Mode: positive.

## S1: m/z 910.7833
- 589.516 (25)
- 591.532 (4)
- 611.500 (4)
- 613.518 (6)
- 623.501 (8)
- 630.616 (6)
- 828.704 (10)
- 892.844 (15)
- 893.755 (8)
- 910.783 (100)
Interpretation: Composition C58H104NO6+; not identified further. It comes off at 10.4 min.

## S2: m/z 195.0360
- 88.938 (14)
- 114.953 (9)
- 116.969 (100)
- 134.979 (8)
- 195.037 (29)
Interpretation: Likely inorganic or metal-containing ion. Confidence 0.80. It comes off at 11.2 min.

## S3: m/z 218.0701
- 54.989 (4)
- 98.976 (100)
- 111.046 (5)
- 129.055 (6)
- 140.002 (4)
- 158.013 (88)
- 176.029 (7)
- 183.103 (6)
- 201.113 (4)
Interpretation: Reads as calcium adduct ion (CaC7H16NO4+). Confidence 0.62. It comes off at 11.4 min.

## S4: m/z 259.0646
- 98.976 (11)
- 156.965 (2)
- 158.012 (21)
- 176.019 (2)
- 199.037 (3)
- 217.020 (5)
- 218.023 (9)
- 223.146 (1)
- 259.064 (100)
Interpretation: Reads as iron adduct ion (FeC13H17NO+). Confidence 0.67. It comes off at 11.2 min.

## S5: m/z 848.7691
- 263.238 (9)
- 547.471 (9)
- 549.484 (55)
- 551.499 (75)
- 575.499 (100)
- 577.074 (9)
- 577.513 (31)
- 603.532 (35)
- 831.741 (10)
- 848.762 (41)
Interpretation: Ion formula probably C53H102NO6+. The call may need more than this one scan. It comes off at 10.4 min.

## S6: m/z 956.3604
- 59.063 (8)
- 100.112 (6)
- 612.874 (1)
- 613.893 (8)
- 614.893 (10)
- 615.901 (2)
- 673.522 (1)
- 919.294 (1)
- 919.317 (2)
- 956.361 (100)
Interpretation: By mass alone: 100.112 C6H14N+. It comes off at 10.5 min.

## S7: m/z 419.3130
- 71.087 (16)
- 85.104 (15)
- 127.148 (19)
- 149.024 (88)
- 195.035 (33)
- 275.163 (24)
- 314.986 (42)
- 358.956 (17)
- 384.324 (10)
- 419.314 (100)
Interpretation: Likely Diisononyl phthalate, CC(C)CCCCCCOC(=O)c1ccccc1C(=O)OCCCCCCC(C)C or a close isomer (C26H42O4, [M+H]+). It comes off at 11.7 min.

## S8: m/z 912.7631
- 597.486 (4) C39H65O4+
- 599.501 (7)
- 601.518 (94) C39H69O4+
- 603.532 (29)
- 613.482 (6) C39H65O5+
- 895.734 (26)
- 912.764 (100) precursor
Interpretation: Ion formula probably C57H102NO7+. It comes off at 9.9 min.

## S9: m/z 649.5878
- 81.071 (3) C6H9+
- 135.116 (2)
- 147.116 (1)
- 243.212 (1) C18H27+
- 347.294 (2) C23H39O2+
- 361.310 (10) C24H41O2+
- 369.352 (28) C27H45+
- 373.309 (6) C25H41O2+
- 387.322 (2)
- 649.590 (100) precursor
Interpretation: Tentatively the lipid CE 18:2 (C45H76O2, [M+H]+). Confidence 0.55. It comes off at 10.8 min.

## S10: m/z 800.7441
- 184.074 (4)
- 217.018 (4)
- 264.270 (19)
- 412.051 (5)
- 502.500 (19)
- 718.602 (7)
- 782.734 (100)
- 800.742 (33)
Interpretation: C52H98NO4+; most likely C52H97NO4 as [M+H]+. No structure assigned. It comes off at 9.5 min.

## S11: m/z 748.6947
- 83.087 (3)
- 100.113 (42)
- 319.193 (5)
- 320.200 (4)
- 369.352 (3) C27H45+
- 370.355 (5)
- 379.218 (2)
- 748.695 (100) precursor
Interpretation: Ion formula probably C51H90NO2+. Confidence 0.43. It comes off at 10.8 min.

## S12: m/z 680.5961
- 295.228 (5) C18H31O3+
- 369.352 (100) C27H45+
- 495.267 (5)
- 551.329 (5)
- 607.390 (7)
- 663.448 (20)
- 663.568 (17)
- 680.605 (7) precursor
Interpretation: Tentatively CCCc1oc(CCCCCCCCC(=O)OC2CCC3(C)C(=CCC4C3CCC3(C)C(C(C)CCCC(C)C)CCC43)C2)c(C)c1C or a related isomer (C45H74O3, [M+NH4]+). Class: Steroids and steroid derivatives. Confidence 0.52. It comes off at 10.1 min.

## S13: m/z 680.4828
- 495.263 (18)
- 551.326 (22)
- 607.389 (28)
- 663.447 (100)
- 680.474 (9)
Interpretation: Composition C42H67NO4P+; not identified further. It comes off at 11.6 min.

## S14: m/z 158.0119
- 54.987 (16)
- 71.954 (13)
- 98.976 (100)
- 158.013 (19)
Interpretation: Likely inorganic or metal-containing ion. Confidence 0.80. It comes off at 11.3 min.

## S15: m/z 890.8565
- 575.505 (9)
- 577.526 (4)
- 589.553 (20) C39H73O3+
- 591.567 (100)
- 593.585 (50) C39H77O3+
- 603.533 (18)
- 617.585 (60) C41H77O3+
- 619.601 (9) C41H79O3+
- 645.618 (8) C43H81O3+
- 873.831 (16) C57H109O5+
Interpretation: Composition C57H112NO5+; not identified further. Class: Glycerolipids. Confidence 0.99. It comes off at 11.3 min.

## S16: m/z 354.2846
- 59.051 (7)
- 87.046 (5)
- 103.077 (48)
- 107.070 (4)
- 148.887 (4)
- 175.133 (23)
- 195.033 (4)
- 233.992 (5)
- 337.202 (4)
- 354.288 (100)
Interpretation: By mass alone: 107.070 C4H11O3+. It comes off at 9.9 min.

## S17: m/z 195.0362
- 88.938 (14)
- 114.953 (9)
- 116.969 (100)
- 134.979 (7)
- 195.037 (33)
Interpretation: Likely inorganic or metal-containing ion. Confidence 0.80. It comes off at 9.6 min.

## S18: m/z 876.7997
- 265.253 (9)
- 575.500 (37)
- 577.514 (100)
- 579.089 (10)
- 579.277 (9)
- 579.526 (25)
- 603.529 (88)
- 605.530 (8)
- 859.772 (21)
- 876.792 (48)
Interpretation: Ion formula probably C55H106NO6+. The call may need more than this one scan. It comes off at 10.7 min.

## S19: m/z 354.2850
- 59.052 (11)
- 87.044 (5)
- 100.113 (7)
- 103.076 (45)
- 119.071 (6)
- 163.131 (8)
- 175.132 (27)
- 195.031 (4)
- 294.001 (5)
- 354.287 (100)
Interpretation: By mass alone: 119.071 C5H11O3+, 100.113 C6H14N+, 87.044 C4H7O2+. It comes off at 11.5 min.

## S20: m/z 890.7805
- 573.484 (26)
- 575.501 (11) C37H67O4+
- 577.515 (26)
- 591.494 (9)
- 599.503 (24)
- 601.519 (18) C39H69O4+
- 837.740 (7) C55H97O5+
- 855.742 (95) C55H99O6+
- 873.745 (8)
- 890.777 (100) precursor
Interpretation: Ion formula probably C55H104NO7+. The call may need more than this one scan. Confidence 0.71. It comes off at 9.3 min.

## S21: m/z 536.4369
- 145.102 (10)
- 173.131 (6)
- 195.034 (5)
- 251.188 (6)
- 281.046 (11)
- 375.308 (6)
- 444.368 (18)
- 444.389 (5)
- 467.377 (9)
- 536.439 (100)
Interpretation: By mass alone: 145.102 C11H13+. It comes off at 9.7 min.

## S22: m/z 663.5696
- 277.217 (14) C18H29O2+
- 295.227 (24) C18H31O3+
- 369.352 (100) C27H45+
- 663.567 (31) precursor
Interpretation: C45H75O3+; most likely C45H74O3 as [M+H]+. No structure assigned. Class: Steroids and steroid derivatives. Confidence 1.00. It comes off at 9.5 min.
Possible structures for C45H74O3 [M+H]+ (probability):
- CCCCCc1oc(CCCCCCC(=O)OC2CCC3(C)C(=CCC4C3CCC3(C)C(C(C)CCCC(C)C)CCC43)C2)c(C)c1C (14%)
- other (86%)

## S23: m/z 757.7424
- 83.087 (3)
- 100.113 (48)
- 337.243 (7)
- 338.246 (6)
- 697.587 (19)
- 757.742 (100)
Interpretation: By mass alone: 100.113 C6H14N+, 83.087 C6H11+. It comes off at 9.3 min.

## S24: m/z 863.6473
- 88.077 (5)
- 550.486 (2)
- 575.499 (14) C39H68K+
- 576.503 (24) C39H69K+•
- 578.523 (3) C39H71K+•
- 603.536 (10) C39H71O4+
- 604.533 (21) C41H73K+•
- 830.714 (12)
- 846.725 (4)
- 863.649 (100) precursor
Interpretation: Ion formula probably C53H92KO6+. It comes off at 9.9 min.

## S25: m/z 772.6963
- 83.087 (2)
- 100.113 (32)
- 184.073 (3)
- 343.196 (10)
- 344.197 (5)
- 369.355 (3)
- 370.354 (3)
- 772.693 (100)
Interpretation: By mass alone: 100.113 C6H14N+, 83.087 C6H11+. It comes off at 10.6 min.

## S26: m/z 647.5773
- 259.066 (2)
- 279.231 (8) C18H31O2+
- 347.174 (2)
- 359.294 (4) C24H39O2+
- 367.338 (5) C27H43+
- 369.350 (15) C27H45+
- 411.037 (2)
- 441.293 (2)
- 453.090 (3)
- 647.574 (100) precursor
Interpretation: C45H75O2+; most likely C45H74O2 as [M+H]+. No structure assigned. Class: Steroids and steroid derivatives. Confidence 0.80. It comes off at 9.4 min.

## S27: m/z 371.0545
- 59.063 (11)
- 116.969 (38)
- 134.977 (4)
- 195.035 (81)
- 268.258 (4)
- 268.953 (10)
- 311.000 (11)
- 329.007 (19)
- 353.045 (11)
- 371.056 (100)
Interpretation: Likely metal adduct ion. Confidence 0.78. It comes off at 11.5 min.

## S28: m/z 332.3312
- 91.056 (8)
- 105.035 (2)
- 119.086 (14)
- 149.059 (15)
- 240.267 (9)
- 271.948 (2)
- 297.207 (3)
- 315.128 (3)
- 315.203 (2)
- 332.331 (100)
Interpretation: Ion formula probably C23H42N+. The call may need more than this one scan. It comes off at 11.5 min.

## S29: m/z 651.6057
- 81.071 (2) C6H9+
- 243.210 (3)
- 257.224 (2)
- 259.244 (2) C19H31+
- 349.319 (2)
- 363.325 (27) C24H43O2+
- 369.351 (38) C27H45+
- 375.330 (5)
- 389.342 (2) C26H45O2+
- 651.606 (100) precursor
Interpretation: Tentatively the lipid CE 18:1 (C45H78O2, [M+H]+). Confidence 0.60. It comes off at 11.0 min.

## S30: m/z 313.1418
- 91.056 (77)
- 105.029 (8)
- 149.024 (100) C8H5O3+
- 205.087 (14) C12H13O3+
- 226.985 (6)
- 267.094 (8)
- 269.029 (11)
- 295.091 (5)
- 296.193 (8)
- 313.140 (30)
Interpretation: Ion formula probably C19H21O4+. The call may need more than this one scan. Confidence 0.55. It comes off at 11.3 min.
Possible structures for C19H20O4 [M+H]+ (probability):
- Benzyl butyl phthalate, CCCCOC(=O)c1ccccc1C(=O)OCc1ccccc1 (40%)
- other (60%)

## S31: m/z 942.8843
- 599.508 (15)
- 601.505 (5)
- 601.535 (4)
- 619.607 (4) C41H79O3+
- 643.598 (36)
- 645.620 (100) C43H81O3+
- 647.614 (9)
- 647.642 (13)
- 669.614 (28)
- 925.861 (34) C61H113O5+
Interpretation: Ion formula probably C61H116NO5+. This ion alone may not settle the call. Confidence 0.55. It comes off at 11.4 min.

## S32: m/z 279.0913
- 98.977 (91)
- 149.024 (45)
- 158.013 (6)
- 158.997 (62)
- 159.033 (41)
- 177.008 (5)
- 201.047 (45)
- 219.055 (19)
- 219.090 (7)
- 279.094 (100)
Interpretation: Likely metal adduct ion. Confidence 0.56. It comes off at 11.6 min.

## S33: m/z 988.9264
- 575.503 (7) C37H67O4+
- 603.535 (22) C39H71O4+
- 687.629 (9) C45H83O4+
- 689.641 (27)
- 691.654 (18)
- 715.659 (9) C47H87O4+
- 988.924 (100) precursor
Interpretation: Composition C63H122NO6+; not identified further. Class: Glycerolipids. Confidence 1.00. It comes off at 11.7 min.

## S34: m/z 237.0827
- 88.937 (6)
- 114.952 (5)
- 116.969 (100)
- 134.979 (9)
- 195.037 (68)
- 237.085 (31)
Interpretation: Reads as calcium adduct ion (CaC8H21O3S+). Confidence 0.93. It comes off at 11.3 min.

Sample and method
Source: Homo sapiens
Treatment: electroconvulsive therapy
Material: blood plasma
Method: QTOF positive mode
Clinical group: treatment-resistant depression
Time: baseline before first ECT
Study: Metabolomics Workbench ST000775 - GNPS - Michigan Biomarkers for Refractory Depression (Bluebird) metabolomics pilot study
MassIVE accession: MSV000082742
